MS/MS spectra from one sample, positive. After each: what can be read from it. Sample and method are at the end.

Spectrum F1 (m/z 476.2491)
269.1384 -> I=100 = C14H21O5+
207.1018 -> I=40 = C12H15O3+
251.1277 -> I=30 = C14H19O4+
225.1130 -> I=13 = C12H17O4+
233.1172 -> I=8 = C14H17O3+
147.0809 -> I=6 = C10H11O+
109.0652 -> I=6 = C7H9O+
335.2354 -> I=5
221.1173 -> I=5 = C13H17O3+
137.0601 -> I=4 = C8H9O2+
131.0494 -> I=4 = C9H7O+
173.0600 -> I=4 = C11H9O2+
335.1998 -> I=3
69.0342 -> I=3
155.0702 -> I=3
335.2788 -> I=2
189.0913 -> I=2
422.4217 -> I=2
95.1282 -> I=2
231.9734 -> I=2
149.0574 -> I=2
57.0746 -> I=2
Interpretation: Ion C22H38NO10+, likely [M+NH4]+ of C22H34O10; structure open. Confidence 0.87. Observed at 209 s.

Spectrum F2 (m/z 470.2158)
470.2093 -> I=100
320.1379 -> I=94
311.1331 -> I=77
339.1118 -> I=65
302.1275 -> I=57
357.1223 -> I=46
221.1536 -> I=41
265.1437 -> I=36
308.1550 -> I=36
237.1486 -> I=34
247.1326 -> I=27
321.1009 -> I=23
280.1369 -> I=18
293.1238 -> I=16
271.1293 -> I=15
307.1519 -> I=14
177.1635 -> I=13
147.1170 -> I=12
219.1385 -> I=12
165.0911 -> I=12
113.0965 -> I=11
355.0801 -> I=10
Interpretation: Small ions: 147.1170 C11H15+, 113.0965 C7H13O+. Formula: undetermined. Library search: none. Observed at 232 s.

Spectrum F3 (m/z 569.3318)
249.1486 -> I=100 = C15H21O3+
203.1429 -> I=15 = C14H19O+
389.1613 -> I=15
147.1171 -> I=12 = C11H15+
221.1538 -> I=11 = C14H21O2+
175.1118 -> I=10 = C12H15O+
267.1584 -> I=10 = C15H23O4+
209.0806 -> I=7 = C11H13O4+
371.1484 -> I=6
181.0497 -> I=6 = C9H9O4+
185.1323 -> I=6 = C14H17+
231.1371 -> I=5 = C15H19O2+
85.0656 -> I=4 = C5H9O+
175.1479 -> I=4
235.0972 -> I=3
177.0549 -> I=3
149.0961 -> I=3
99.0811 -> I=3
339.1243 -> I=2
133.1012 -> I=2
569.3239 -> I=2
518.4916 -> I=2
Interpretation: Ion formula probably C30H49O10+. Confidence 0.59. Observed at 254 s.

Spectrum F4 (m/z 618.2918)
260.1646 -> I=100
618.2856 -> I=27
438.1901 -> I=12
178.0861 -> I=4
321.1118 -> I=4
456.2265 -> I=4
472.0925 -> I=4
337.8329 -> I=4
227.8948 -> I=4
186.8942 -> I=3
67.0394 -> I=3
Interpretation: Ion formula probably C29H46NO13+. The selected precursor is its M+2 isotope peak. Confidence 0.54. Observed at 259 s.

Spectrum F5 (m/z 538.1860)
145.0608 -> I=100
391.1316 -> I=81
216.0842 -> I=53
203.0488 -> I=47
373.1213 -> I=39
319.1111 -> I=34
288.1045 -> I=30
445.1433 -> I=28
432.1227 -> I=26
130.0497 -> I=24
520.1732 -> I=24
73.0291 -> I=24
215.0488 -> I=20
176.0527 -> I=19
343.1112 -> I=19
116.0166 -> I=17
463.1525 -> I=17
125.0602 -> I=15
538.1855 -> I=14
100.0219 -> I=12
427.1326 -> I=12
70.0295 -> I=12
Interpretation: Losses from the precursor: C2H5NO2 to 463.1525. Small ions: 145.0608 C5H9N2O3+, 130.0497 C5H8NO3+, 125.0602 C7H9O2+, 73.0291 C3H5O2+, 70.0295 C3H4NO+. Ranked ion formulas (unconfirmed): C24H32N3O9S+ (100% of fragment height). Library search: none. Observed at 263 s.

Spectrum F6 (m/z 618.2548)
438.1914 -> I=100 = C25H28NO6+ loss of C6H12O6
618.2548 -> I=94 = precursor
321.1123 -> I=37 = C20H17O4+
456.2004 -> I=30 = C25H30NO7+ loss of C6H10O5
289.0875 -> I=10 = C19H13O3+
426.1904 -> I=7 = C24H28NO6+ loss of C7H12O6
137.0597 -> I=3
110.0967 -> I=3
309.1118 -> I=3
260.2656 -> I=3
161.0595 -> I=2
577.7308 -> I=2
395.9622 -> I=2
Interpretation: Ion C31H40NO12+, likely [M+H]+ of C31H39NO12; structure open. Confidence 0.84. Observed at 267 s.

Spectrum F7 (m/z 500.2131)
500.2130 -> I=100 = precursor
264.1233 -> I=47 = C14H18NO4+
338.1600 -> I=28 = C17H24NO6+ loss of C6H10O5
456.3070 -> I=9
161.0594 -> I=8 = C10H9O2+
132.1020 -> I=3 = C6H14NO2+
397.2338 -> I=3
118.0861 -> I=3 = C5H12NO2+
70.0658 -> I=2 = C4H8N+
235.0962 -> I=2 = C13H15O4+
222.1125 -> I=2 = C12H16NO3+
178.0861 -> I=2
428.1158 -> I=2
320.2229 -> I=1
86.0969 -> I=1
140.0696 -> I=1
483.0820 -> I=1
87.0446 -> I=1
252.1233 -> I=1
293.7725 -> I=1
62.9423 -> I=1
115.0001 -> I=1
Interpretation: Ion formula probably C23H34NO11+. Confidence 0.76. Observed at 116 s.

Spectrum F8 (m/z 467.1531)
467.1522 -> I=100 = precursor
305.1362 -> I=46 = C15H22NaO5+ loss of C5H6O6
291.1207 -> I=4 = C14H20NaO5+ loss of C6H8O6
151.0733 -> I=4 = C7H12NaO2+
275.1252 -> I=4 = C14H20NaO4+ loss of C6H8O7
287.1244 -> I=3 = C15H20NaO4+ loss of C5H8O7
292.1292 -> I=2
305.1028 -> I=2 = C16H17O6+ loss of C4H11NaO5
346.7517 -> I=2
187.8793 -> I=1
185.1395 -> I=1
Interpretation: Ion formula probably C20H28NaO11+. Confidence 0.68. Observed at 123 s.

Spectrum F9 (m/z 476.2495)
269.1384 -> I=100 = C14H21O5+
251.1276 -> I=41 = C14H19O4+
207.1019 -> I=35 = C12H15O3+
225.1118 -> I=14 = C12H17O4+
233.1171 -> I=8 = C14H17O3+
109.0653 -> I=8 = C7H9O+
147.0803 -> I=8 = C10H11O+
221.1177 -> I=5 = C13H17O3+
173.0600 -> I=4 = C11H9O2+
111.0442 -> I=4
137.0604 -> I=4
155.0707 -> I=3
183.1998 -> I=3
92.1282 -> I=2
69.0341 -> I=2
131.0490 -> I=2
281.2082 -> I=2
85.0290 -> I=2
Interpretation: Ion C22H38NO10+, likely [M+NH4]+ of C22H34O10; structure open. Confidence 0.87. Observed at 124 s.

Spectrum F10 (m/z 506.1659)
427.1025 -> I=100 = C22H19O9+ loss of C2H9NO2
295.0602 -> I=94 = C17H11O5+
409.0920 -> I=92 = C22H17O8+ loss of C2H11NO3
325.0708 -> I=50 = C18H13O6+ loss of C6H15NO5
349.0706 -> I=44
391.0810 -> I=41 = C22H15O7+ loss of C2H13NO4
445.1131 -> I=37 = C22H21O10+ loss of C2H7NO
379.0810 -> I=32 = C21H15O7+ loss of C3H13NO4
335.0912 -> I=5
361.0697 -> I=4
363.0851 -> I=3
323.0572 -> I=1
379.0321 -> I=1
Interpretation: Ion formula probably C24H28NO11+. Confidence 0.66. Observed at 232 s.

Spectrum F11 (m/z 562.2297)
382.1650 -> I=100 = C22H24NO5+ loss of C6H12O6
562.2291 -> I=79 = precursor
321.1122 -> I=10 = C20H17O4+
400.1761 -> I=10 = C22H26NO6+ loss of C6H10O5
370.1653 -> I=5 = C21H24NO5+ loss of C7H12O6
289.0861 -> I=4 = C19H13O3+
137.0598 -> I=4
367.1409 -> I=3
350.1359 -> I=3
384.1805 -> I=1
277.0862 -> I=1
161.0588 -> I=1
98.0601 -> I=1
306.0879 -> I=1
Interpretation: Ion C28H36NO11+, likely [M+H]+ of C28H35NO11; structure open. Confidence 0.87. Observed at 230 s.

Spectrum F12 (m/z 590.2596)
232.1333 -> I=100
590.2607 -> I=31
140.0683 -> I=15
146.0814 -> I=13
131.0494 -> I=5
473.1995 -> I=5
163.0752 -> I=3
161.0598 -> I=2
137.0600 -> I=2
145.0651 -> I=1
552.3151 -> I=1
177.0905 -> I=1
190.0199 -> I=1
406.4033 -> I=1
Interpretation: Small ions: 146.0814 C6H12NO3+. Ranked ion formulas (unconfirmed): C28H41NNaO11+ (93% of fragment height). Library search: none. Observed at 117 s.

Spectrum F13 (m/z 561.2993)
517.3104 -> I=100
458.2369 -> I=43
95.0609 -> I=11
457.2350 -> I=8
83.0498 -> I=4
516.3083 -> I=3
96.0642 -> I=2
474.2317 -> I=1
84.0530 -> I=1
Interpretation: Losses from the precursor: CO2 to 517.3104. Small ions: 95.0609 C5H7N2+. Ranked ion formulas (unconfirmed): C30H45N2O6S+ (85% of fragment height). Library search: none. Observed at 265 s.

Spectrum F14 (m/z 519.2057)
519.2047 -> I=100 = precursor
487.1788 -> I=47 = C20H32NaO12+ loss of CH4O
333.0794 -> I=12 = C11H18NaO10+ loss of C10H18O3
501.1945 -> I=7 = C21H34NaO12+ loss of H2O
299.0610 -> I=5 = C9H15O11+
502.2029 -> I=4
171.0263 -> I=4 = C5H8NaO5+
317.0845 -> I=4 = C11H18NaO9+
217.0972 -> I=3
218.1006 -> I=2
335.0942 -> I=2 = C11H20NaO10+ loss of C10H16O3
443.1530 -> I=2
289.0899 -> I=2 = C10H18NaO8+
447.1462 -> I=2 = C17H28NaO12+ loss of C4H8O
459.1466 -> I=2
357.1301 -> I=1
141.0523 -> I=1
461.1638 -> I=1
473.1981 -> I=1
167.0565 -> I=1
227.0534 -> I=1
335.2323 -> I=1
Interpretation: Ion formula probably C21H36NaO13+. A better scan would help confirm this. Confidence 0.68. Observed at 233 s.

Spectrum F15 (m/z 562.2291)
382.1648 -> I=100 = C22H24NO5+ loss of C6H12O6
562.2283 -> I=82 = precursor
400.1778 -> I=13 = C22H26NO6+ loss of C6H10O5
321.1116 -> I=10 = C20H17O4+
335.2551 -> I=7
335.2153 -> I=5
382.1155 -> I=5 = C17H20NO9+ loss of C11H16O2
289.0860 -> I=5 = C19H13O3+
137.0598 -> I=4 = C8H9O2+
384.1811 -> I=4 = C22H26NO5+ loss of C6H10O6
370.1646 -> I=4 = C21H24NO5+ loss of C7H12O6
350.1384 -> I=3
373.9653 -> I=3
96.9577 -> I=3
243.0517 -> I=3
163.0740 -> I=3
98.0604 -> I=3
62.0648 -> I=2
Interpretation: Ion C28H36NO11+, likely [M+H]+ of C28H35NO11; structure open. Confidence 0.85. Observed at 121 s.

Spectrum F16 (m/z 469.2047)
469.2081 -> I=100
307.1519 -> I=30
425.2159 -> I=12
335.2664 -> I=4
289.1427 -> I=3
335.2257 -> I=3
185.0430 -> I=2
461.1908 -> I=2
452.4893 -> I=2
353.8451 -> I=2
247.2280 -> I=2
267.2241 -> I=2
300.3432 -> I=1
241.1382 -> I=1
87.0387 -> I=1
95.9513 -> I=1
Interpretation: Losses from the precursor: CO2 to 425.2159, C6H10O5 to 307.1519. Formula: undetermined. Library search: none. Observed at 122 s.

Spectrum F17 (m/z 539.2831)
539.2832 -> I=100 = precursor
361.2348 -> I=32 = C20H34NaO4+ loss of C6H10O6
359.2190 -> I=11 = C20H32NaO4+ loss of C6H12O6
145.0607 -> I=3
207.0991 -> I=3 = C10H16NaO3+
355.1742 -> I=2
283.1536 -> I=2 = C15H23O5+
273.0564 -> I=2
530.3181 -> I=2
291.1548 -> I=2
163.7985 -> I=1
310.1725 -> I=1
335.2906 -> I=1 = C20H40NaO2+
137.0288 -> I=1
172.9948 -> I=1
82.9224 -> I=1
118.9796 -> I=1
52.0439 -> I=1
Interpretation: Ion formula probably C26H44NaO10+. Confidence 0.79. Observed at 259 s.

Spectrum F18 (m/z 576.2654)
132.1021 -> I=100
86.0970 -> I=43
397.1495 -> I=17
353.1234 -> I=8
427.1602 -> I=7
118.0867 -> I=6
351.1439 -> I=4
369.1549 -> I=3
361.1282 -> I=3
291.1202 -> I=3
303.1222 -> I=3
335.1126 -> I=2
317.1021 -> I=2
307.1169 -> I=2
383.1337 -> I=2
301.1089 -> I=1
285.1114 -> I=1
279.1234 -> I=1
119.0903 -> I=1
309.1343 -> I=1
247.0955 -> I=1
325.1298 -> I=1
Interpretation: Small ions: 132.1021 C6H14NO2+, 118.0867 C5H12NO2+, 86.0970 C5H12N+. Commonly read as 86.0970 (leucine or isoleucine immonium), though other structures fit. Formula: undetermined. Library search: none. Observed at 116 s.

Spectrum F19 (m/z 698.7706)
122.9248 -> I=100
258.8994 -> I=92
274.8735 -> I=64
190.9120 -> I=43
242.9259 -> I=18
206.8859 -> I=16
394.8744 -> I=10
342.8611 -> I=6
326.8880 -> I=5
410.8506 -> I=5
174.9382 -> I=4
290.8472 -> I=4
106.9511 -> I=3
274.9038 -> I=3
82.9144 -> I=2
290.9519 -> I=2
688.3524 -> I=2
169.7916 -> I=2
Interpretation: Reads as inorganic or metal-containing ion. Confidence 0.80. Observed at 107 s.

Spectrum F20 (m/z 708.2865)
382.1648 -> I=100 = C22H24NO5+
708.2863 -> I=77 = precursor
562.2281 -> I=48 = C28H36NO11+ loss of C6H10O4
400.1754 -> I=10 = C22H26NO6+
321.1132 -> I=9 = C20H17O4+
382.2113 -> I=9
327.8509 -> I=5
68.0859 -> I=4
Interpretation: Ion formula probably C34H46NO15+. Confidence 0.50. Observed at 230 s.

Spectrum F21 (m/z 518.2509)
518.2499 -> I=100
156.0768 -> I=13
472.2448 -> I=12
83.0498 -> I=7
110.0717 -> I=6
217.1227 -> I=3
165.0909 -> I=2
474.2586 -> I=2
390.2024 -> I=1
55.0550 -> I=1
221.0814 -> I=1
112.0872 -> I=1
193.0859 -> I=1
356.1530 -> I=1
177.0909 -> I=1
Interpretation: Losses from the precursor: CH2O2 to 472.2448. Small ions: 156.0768 C6H10N3O2+, 83.0498 C5H7O+, 55.0550 C4H7+. Ranked ion formulas (unconfirmed): C26H36N3O8+ (100% of fragment height). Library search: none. Observed at 262 s.

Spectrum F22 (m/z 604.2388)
604.2386 -> I=100 = precursor
424.1756 -> I=98 = C24H26NO6+ loss of C6H12O6
442.1855 -> I=16 = C24H28NO7+ loss of C6H10O5
412.1774 -> I=8 = C23H26NO6+ loss of C7H12O6
321.1115 -> I=7 = C20H17O4+
140.0701 -> I=4
289.0845 -> I=4
458.0772 -> I=3
122.0599 -> I=3
137.0594 -> I=3
338.1376 -> I=2
426.1887 -> I=2
94.0655 -> I=2
409.1560 -> I=1
369.1350 -> I=1
343.4081 -> I=1
76.1036 -> I=1
75.9468 -> I=1
71.9492 -> I=1
Interpretation: Ion formula probably C30H38NO12+. Confidence 0.85. Observed at 243 s.

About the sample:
Sample origin: Ratibida pinnata
MS platform: Orbitrap Fusion
This injection: setting: botanical garden, adult live plants; material: flower
Project: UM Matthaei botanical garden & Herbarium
Tags: Plant peptides
